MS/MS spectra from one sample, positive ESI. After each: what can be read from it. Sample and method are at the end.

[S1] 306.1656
> 50 %:
173.129 [C8H17N2O2+ (C4H7NO4 lost)]
20–50 %:
86.097 [C5H12N+]
5–20 %:
201.123 [C9H17N2O3+ (C3H7NO3 lost)], 189.088 [C7H13N2O4+ (C5H11NO2 lost)], 128.108 [C7H14NO+ (C5H10N2O5 lost)], 87.055 [C3H7N2O+], 72.081 [C4H10N+], 60.045 [C2H6NO+]
≤ 5 %:
161.093 [C6H13N2O3+ (C6H11NO3 lost)], 159.114 [C7H15N2O2+ (C5H9NO4 lost)]
Annotation?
Likely formula C12H23N3O6 ([M+H]+, ion C12H24N3O6+). Class: Polypeptides. Confidence 0.99. Retention time: 0.4 min.
Chance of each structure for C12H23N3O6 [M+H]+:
Ser-Leu-Ser, CC(C)CC(NC(=O)C(N)CO)C(=O)NC(CO)C(=O)O, p=16%
Ser-Ile-Ser, CCC(C)C(NC(=O)C(N)CO)C(=O)NC(CO)C(=O)O, p=4%
other, p=80%

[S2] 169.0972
> 50 %:
169.097 [C8H13N2O2+ (precursor)], 151.123, 137.071 [C7H9N2O+ (CH4O lost)]
20–50 %:
151.086 [C8H11N2O+ (H2O lost)], 146.994, 146.961, 144.997, 130.982, 128.951, 109.076 [C6H9N2+ (C2H4O2 lost)], 95.060 [C5H7N2+ (C3H6O2 lost)], 84.960
5–20 %:
145.998, 128.019, 123.092 [C7H11N2+ (CH2O2 lost)], 86.956, 70.065 [C4H8N+ (C4H5NO2 lost)], 56.965
Best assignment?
Likely formula C8H12N2O2 ([M+H]+, ion C8H13N2O2+). Confidence 0.82. Retention time: 0.5 min.

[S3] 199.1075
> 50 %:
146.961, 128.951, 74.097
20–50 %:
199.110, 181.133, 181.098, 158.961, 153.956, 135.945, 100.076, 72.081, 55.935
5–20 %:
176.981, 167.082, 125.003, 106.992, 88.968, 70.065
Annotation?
Ion formula C9H15N2O3+; adduct and structure open. This ion alone may not settle the call. Much of the strong signal is not assigned to this ion. Retention time: 0.5 min.

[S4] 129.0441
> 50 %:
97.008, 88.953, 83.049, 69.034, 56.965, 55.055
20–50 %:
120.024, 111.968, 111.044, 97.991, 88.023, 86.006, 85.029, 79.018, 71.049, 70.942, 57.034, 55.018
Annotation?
Ion formula probably C8H5N2+. May be an in-source fragment. Much of the strong signal is not assigned to this ion. Retention time: 0.5 min.

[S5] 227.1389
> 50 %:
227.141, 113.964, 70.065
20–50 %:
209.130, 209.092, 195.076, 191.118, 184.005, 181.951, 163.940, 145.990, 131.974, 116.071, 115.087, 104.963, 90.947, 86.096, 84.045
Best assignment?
Likely formula C11H18N2O3 ([M+H]+, ion C11H19N2O3+). Much of the strong signal is not assigned to this ion. Retention time: 0.6 min.

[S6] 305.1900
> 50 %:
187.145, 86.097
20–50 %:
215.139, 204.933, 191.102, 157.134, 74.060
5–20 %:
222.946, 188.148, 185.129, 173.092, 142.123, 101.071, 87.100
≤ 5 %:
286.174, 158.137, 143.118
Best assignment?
Likely formula C13H25N3O5 ([M+H]+, ion C13H26N3O5+). Class: Polypeptides. The selected precursor is its M+1 isotope peak. Confidence 0.88. Retention time: 0.6 min.

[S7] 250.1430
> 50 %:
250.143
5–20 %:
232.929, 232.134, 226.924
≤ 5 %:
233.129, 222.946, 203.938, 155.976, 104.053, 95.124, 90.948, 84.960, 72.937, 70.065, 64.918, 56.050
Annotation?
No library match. Formula: undetermined. Fragments with one fitting formula: 70.065 C4H8N+, 56.050 C3H6N+. Retention time: 0.6 min.

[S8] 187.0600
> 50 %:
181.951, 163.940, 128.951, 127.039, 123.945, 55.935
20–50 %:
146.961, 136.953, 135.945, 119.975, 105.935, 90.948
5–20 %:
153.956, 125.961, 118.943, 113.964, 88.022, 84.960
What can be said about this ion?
Likely formula C8H10O5 ([M+H]+, ion C8H11O5+). Much of the strong signal is not assigned to this ion. Retention time: 0.8 min.

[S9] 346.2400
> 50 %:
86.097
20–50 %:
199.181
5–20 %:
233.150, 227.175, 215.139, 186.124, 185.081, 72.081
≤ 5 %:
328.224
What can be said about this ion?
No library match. Formula: undetermined. Fragments with one fitting formula: 86.097 C5H12N+, 72.081 C4H10N+. Retention time: 1.6 min.

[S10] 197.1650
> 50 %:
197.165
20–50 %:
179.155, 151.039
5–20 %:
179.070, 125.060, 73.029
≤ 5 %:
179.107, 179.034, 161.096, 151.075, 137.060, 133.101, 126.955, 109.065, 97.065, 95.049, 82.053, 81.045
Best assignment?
Likely formula C11H20N2O ([M+H]+, ion C11H21N2O+). Retention time: 1.6 min.

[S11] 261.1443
> 50 %:
201.124 [C9H17N2O3+ (C2H4O2 lost)], 146.118 [C7H16NO2+ (C4H5NO3 lost)], 86.097 [C5H12N+ (C6H9NO5 lost)]
20–50 %:
243.112 [C11H17NO5+•], 237.908, 169.087 [C9H13O3+ (C2H8N2O2 lost)], 84.960
5–20 %:
227.129, 197.117, 181.123, 155.106 [C9H15O2+ (C2H6N2O3 lost)], 123.081 [C8H11O+ (C3H10N2O4 lost)], 113.097 [C7H13O+ (C4H8N2O4 lost)], 97.102 [C7H13+ (C4H8N2O5 lost)], 95.049 [C6H7O+ (C5H14N2O4 lost)], 81.070 [C6H9+ (C5H12N2O5 lost)], 72.081 [C4H10N+ (C7H11NO5 lost)], 57.071 [C4H9+]
Which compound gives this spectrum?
Likely formula C11H20N2O5 ([M+H]+, ion C11H21N2O5+). Class: Carboxylic acids and derivatives. A better scan would help confirm this. Confidence 0.87. Retention time: 1.7 min.

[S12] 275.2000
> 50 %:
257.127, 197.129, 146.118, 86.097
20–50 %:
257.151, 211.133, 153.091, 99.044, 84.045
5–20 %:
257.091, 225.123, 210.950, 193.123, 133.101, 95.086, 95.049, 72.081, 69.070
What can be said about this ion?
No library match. Formula: undetermined. Fragments with one fitting formula: 133.101 C10H13+, 95.086 C7H11+, 86.097 C5H12N+, 72.081 C4H10N+, 69.070 C5H9+. Retention time: 1.8 min.

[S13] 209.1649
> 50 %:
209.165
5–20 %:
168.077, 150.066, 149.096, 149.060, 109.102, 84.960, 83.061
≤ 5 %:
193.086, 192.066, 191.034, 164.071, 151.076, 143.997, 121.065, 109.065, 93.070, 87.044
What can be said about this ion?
Ion formula probably C12H21N2O+. Retention time: 1.8 min.

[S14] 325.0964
> 50 %:
325.098 [C13H17N4O4S+ (precursor)], 170.093 [C7H12N3O2+ (C6H5NO2S lost)], 156.012 [C6H6NO2S+ (C7H11N3O2 lost)]
20–50 %:
307.191, 142.061 [C5H8N3O2+ (C8H9NO2S lost)], 121.101 [C9H13+], 117.080, 116.079, 115.075 [C6H11O2+], 108.044 [C6H6NO+], 87.044 [C4H7O2+], 81.070 [C6H9+], 69.034 [C4H5O+], 55.055 [C4H7+]
5–20 %:
289.180, 107.086 [C8H11+], 93.070 [C7H9+], 83.049 [C5H7O+]
Which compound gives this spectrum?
Ion formula probably C13H17N4O4S+. Confidence 0.55. Retention time: 2.9 min.

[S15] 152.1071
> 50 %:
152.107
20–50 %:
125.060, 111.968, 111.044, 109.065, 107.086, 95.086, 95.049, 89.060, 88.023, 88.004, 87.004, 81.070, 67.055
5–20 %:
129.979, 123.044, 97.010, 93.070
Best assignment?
Ion formula probably C9H14NO+. Retention time: 3.0 min.

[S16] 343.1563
> 50 %:
325.146 [C18H18FN4O+ (H2O lost)]
20–50 %:
343.153 [C18H20FN4O2+ (precursor)], 307.135 [C18H16FN4+ (2 H2O lost)]
5–20 %:
305.119, 303.103, 135.117 [C10H15+], 125.096 [C8H13O+], 123.117 [C9H15+], 123.081 [C8H11O+], 121.101 [C9H13+], 109.101 [C8H13+], 107.086 [C8H11+], 95.086 [C7H11+], 81.070 [C6H9+]
≤ 5 %:
326.147, 159.117 [C12H15+ (C6H5FN4O2 lost)], 89.060, 87.044 [C4H7O2+]
What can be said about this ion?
Ion formula probably C18H20FN4O2+. Confidence 0.64. Retention time: 3.2 min.

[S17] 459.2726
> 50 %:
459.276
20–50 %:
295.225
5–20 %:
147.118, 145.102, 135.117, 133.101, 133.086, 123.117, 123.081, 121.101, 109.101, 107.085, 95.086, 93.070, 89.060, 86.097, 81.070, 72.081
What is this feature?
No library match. Formula: undetermined. Fragments with one fitting formula: 147.118 C11H15+, 145.102 C11H13+, 135.117 C10H15+, 133.101 C10H13+, 123.117 C9H15+, 121.101 C9H13+, 109.101 C8H13+, 107.085 C8H11+, 95.086 C7H11+, 93.070 C7H9+, 89.060 C4H9O2+, 86.097 C5H12N+, 81.070 C6H9+, 72.081 C4H10N+. Retention time: 3.3 min.

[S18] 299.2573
> 50 %:
249.185, 121.101 [C9H13+ (C9H22O3 lost)]
20–50 %:
231.175, 213.164, 147.117 [C11H15+ (C7H20O3 lost)], 137.096 [C9H13O+ (C9H22O2 lost)], 135.117 [C10H15+ (C8H20O3 lost)], 133.101 [C10H13+ (C8H22O3 lost)], 109.101 [C8H13+ (C10H22O3 lost)], 107.086 [C8H11+ (C10H24O3 lost)], 97.101 [C7H13+], 95.086 [C7H11+], 93.070 [C7H9+], 83.086 [C6H11+], 81.070 [C6H9+], 69.070 [C5H9+], 67.055 [C5H7+]
5–20 %:
119.086 [C9H11+ (C9H24O3 lost)]
Which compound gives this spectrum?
Ion formula C18H35O3+; adduct and structure open. Confidence 0.99. Retention time: 3.6 min.

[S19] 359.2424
> 50 %:
121.101 [C9H13+], 109.101 [C8H13+], 95.086 [C7H11+], 81.070 [C6H9+]
20–50 %:
323.222 [C19H31O4+ (2 H2O lost)], 261.222 [C18H29O+ (CH6O5 lost)], 165.128 [C11H17O+ (C8H18O5 lost)], 161.132 [C12H17+ (C7H18O6 lost)], 149.133 [C11H17+], 147.117 [C11H15+], 135.117 [C10H15+], 133.101 [C10H13+], 123.117 [C9H15+], 123.081 [C8H11O+], 107.086 [C8H11+], 93.070 [C7H9+], 69.070 [C5H9+], 67.055 [C5H7+]
What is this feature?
Likely formula C19H34O6 ([M+H]+, ion C19H35O6+). Confidence 0.75. Retention time: 3.6 min.

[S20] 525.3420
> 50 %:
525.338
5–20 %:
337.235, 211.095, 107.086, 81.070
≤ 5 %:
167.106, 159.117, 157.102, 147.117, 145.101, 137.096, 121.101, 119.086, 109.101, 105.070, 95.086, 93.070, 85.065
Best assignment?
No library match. Formula: undetermined. Fragments with one fitting formula: 159.117 C12H15+, 157.102 C12H13+, 147.117 C11H15+, 145.101 C11H13+, 121.101 C9H13+, 119.086 C9H11+, 109.101 C8H13+, 107.086 C8H11+, 105.070 C8H9+, 95.086 C7H11+, 93.070 C7H9+, 85.065 C5H9O+, 81.070 C6H9+. Retention time: 3.7 min.

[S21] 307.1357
> 50 %:
289.126 [C17H21O2S+ (H2O lost)], 227.143 [C16H19O+ (CH4O2S lost)], 185.133 [C14H17+ (C3H6O3S lost)], 169.101 [C13H13+ (C4H10O3S lost)]
20–50 %:
275.200, 271.116 [C17H19OS+ (2 H2O lost)], 255.138 [C17H19O2+ (H4OS lost)], 229.159 [C16H21O+ (CH2O2S lost)], 211.149 [C16H19+ (CH4O3S lost)], 209.133 [C16H17+ (CH6O3S lost)], 183.117 [C14H15+ (C3H8O3S lost)], 157.101 [C12H13+ (C5H10O3S lost)], 133.101 [C10H13+ (C7H10O3S lost)], 119.086 [C9H11+ (C8H12O3S lost)], 107.086 [C8H11+]
5–20 %:
307.134 [C17H23O3S+ (precursor)], 145.101 [C11H13+ (C6H10O3S lost)], 95.086 [C7H11+]
Annotation?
Ion formula probably C17H23O3S+. Confidence 0.80. Retention time: 3.8 min.

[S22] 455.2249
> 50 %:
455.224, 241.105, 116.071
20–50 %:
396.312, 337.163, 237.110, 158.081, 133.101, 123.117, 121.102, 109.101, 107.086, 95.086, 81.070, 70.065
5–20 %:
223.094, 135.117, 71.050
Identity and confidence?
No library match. Formula: undetermined. Fragments with one fitting formula: 135.117 C10H15+, 133.101 C10H13+, 123.117 C9H15+, 121.102 C9H13+, 116.071 C5H10NO2+, 109.101 C8H13+, 107.086 C8H11+, 95.086 C7H11+, 81.070 C6H9+, 71.050 C4H7O+, 70.065 C4H8N+. Retention time: 4.0 min.

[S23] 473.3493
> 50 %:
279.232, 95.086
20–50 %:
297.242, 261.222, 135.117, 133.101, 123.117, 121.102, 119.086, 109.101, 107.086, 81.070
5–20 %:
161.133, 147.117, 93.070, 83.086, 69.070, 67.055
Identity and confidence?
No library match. Tentative formulas, best first: C26H49O7+, score 0.14. Fragments with one fitting formula: 161.133 C12H17+, 147.117 C11H15+, 135.117 C10H15+, 133.101 C10H13+, 123.117 C9H15+, 121.102 C9H13+, 119.086 C9H11+, 109.101 C8H13+, 107.086 C8H11+, 95.086 C7H11+, 93.070 C7H9+, 83.086 C6H11+, 81.070 C6H9+, 69.070 C5H9+, 67.055 C5H7+. Retention time: 4.1 min.

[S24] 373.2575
> 50 %:
323.222 [C19H31O4+ (CH6O2 lost)], 109.101 [C8H13+], 95.086 [C7H11+], 81.070 [C6H9+]
20–50 %:
341.234 [C19H33O5+ (CH4O lost)], 279.232 [C18H31O2+ (C2H6O4 lost)], 261.220 [C18H29O+ (C2H8O5 lost)], 161.133 [C12H17+], 149.132 [C11H17+], 147.117 [C11H15+], 135.117 [C10H15+], 133.101 [C10H13+], 123.117 [C9H15+], 121.101 [C9H13+], 107.086 [C8H11+], 93.070 [C7H9+], 69.070 [C5H9+], 67.055 [C5H7+]
Which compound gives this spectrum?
Likely formula C20H36O6 ([M+H]+, ion C20H37O6+). Confidence 0.85. Retention time: 4.2 min.

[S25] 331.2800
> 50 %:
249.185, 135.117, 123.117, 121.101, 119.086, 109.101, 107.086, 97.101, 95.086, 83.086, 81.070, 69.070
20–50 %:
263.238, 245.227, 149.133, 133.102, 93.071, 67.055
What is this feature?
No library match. Formula: undetermined. Fragments with one fitting formula: 123.117 C9H15+, 121.101 C9H13+, 119.086 C9H11+, 109.101 C8H13+, 107.086 C8H11+, 97.101 C7H13+, 95.086 C7H11+, 93.071 C7H9+, 83.086 C6H11+, 81.070 C6H9+, 69.070 C5H9+, 67.055 C5H7+. Retention time: 4.2 min.

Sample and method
Source given for the study: environmental samples
Acquired on: Q Exactive
Preparation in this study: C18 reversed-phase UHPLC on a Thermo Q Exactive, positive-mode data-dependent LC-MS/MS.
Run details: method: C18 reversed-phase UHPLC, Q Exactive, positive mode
Dataset: EMP 500 Metabolomics
